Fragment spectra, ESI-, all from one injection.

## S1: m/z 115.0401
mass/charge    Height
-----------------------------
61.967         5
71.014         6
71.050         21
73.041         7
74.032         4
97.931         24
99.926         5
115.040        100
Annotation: Ion formula C5H7O3-; adduct and structure open. The spectrum may be mixed. Observed at 159 s. CE 33.

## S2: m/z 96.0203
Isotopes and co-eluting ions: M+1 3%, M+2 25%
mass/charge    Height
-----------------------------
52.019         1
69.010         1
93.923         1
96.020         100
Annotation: Likely formula C3H3N3O ([M-H]-, ion C3H2N3O-). Observed at 161 s. CE 33.

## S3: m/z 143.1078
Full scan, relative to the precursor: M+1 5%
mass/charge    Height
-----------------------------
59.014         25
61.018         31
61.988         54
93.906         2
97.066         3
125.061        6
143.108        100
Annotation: Ion formula C8H15O2-; adduct and structure open. Observed at 161 s. CE 33.

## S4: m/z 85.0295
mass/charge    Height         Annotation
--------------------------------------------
54.461         11
59.010         15
59.014         100            C2H3O2-
65.800         11
69.586         11
72.993         13
Annotation: Ion formula C4H5O2-; adduct and structure open. (p = 0.94) The spectrum may be mixed. Observed at 165 s. CE 33.

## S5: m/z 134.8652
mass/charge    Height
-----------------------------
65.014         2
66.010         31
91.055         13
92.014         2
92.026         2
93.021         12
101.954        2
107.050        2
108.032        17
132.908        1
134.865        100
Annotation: Unknown. The spectrum may be mixed. Observed at 167 s. CE 33.

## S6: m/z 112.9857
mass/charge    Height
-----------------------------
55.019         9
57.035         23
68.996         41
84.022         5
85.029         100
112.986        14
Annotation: Tentative composition C2F3O2-. The spectrum may be mixed. Observed at 172 s. CE 33.

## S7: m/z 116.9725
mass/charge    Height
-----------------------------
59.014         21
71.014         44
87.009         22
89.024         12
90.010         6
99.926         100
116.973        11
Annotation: Not annotated. The spectrum may be mixed. Observed at 172 s. CE 33.

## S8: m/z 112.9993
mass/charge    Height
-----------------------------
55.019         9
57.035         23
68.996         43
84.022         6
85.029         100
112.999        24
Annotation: Tentative composition C3HN2O3-. Much of the strong signal is not assigned to this ion. The spectrum may be mixed. Observed at 174 s. CE 33.

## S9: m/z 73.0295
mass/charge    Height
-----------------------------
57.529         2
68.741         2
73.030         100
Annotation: Ion formula C3H5O2-; adduct and structure open. May be an in-source fragment. The spectrum may be mixed. Observed at 175 s. CE 33.

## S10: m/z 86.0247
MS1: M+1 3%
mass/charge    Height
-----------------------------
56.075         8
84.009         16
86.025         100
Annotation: Tentative composition C3H4NO2-. Another ion of the same compound would help confirm this. Observed at 182 s. CE 33.

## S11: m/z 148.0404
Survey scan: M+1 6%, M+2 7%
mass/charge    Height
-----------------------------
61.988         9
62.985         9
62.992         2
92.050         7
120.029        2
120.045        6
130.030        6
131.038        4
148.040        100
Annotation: Ion formula C8H6NO2-; adduct and structure open. Observed at 183 s. CE 33.

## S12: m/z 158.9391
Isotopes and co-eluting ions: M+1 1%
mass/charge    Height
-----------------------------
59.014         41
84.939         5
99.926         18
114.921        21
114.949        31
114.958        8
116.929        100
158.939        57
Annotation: Likely inorganic or metal-containing ion. (p = 0.80). Observed at 188 s. CE 33.

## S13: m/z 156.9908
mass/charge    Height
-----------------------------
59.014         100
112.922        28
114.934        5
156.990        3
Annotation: Mass differences fit H3PO4 to 59.014. Low-mass fragments fit 59.014 C2H3O2-. The spectrum may be mixed. Observed at 190 s. CE 33.

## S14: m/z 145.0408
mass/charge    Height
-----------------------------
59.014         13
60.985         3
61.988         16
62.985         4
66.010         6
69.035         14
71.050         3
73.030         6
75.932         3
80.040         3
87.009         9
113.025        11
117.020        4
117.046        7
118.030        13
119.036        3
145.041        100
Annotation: Mass differences fit HCN to 118.030, CO to 117.046. Low-mass fragments fit 117.046 C7H5N2-, 71.050 C4H7O-, 69.035 C4H5O-. The spectrum may be mixed. Observed at 193 s. CE 33.

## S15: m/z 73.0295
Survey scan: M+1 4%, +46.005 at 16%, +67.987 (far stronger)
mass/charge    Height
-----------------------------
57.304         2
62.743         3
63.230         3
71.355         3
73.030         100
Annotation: Ion formula C3H5O2-; adduct and structure open. May be an in-source fragment. Observed at 194 s. CE 33.

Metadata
Instrument: Thermo Orbitrap Exploris 120
Run type: pooled QC
This injection: chromatography: HILIC; ACQUITY UPLC BEH Amide (150 x 2.1 mm, 1.7 μm); material: Colon
Project: The colon tissues from TIGARf/f mice,DSS-induced TIGARf/f mice,TIGARf/fVil1-Cre mice and DSS-induced TIGARf/fVil1-Cre mice
Accession: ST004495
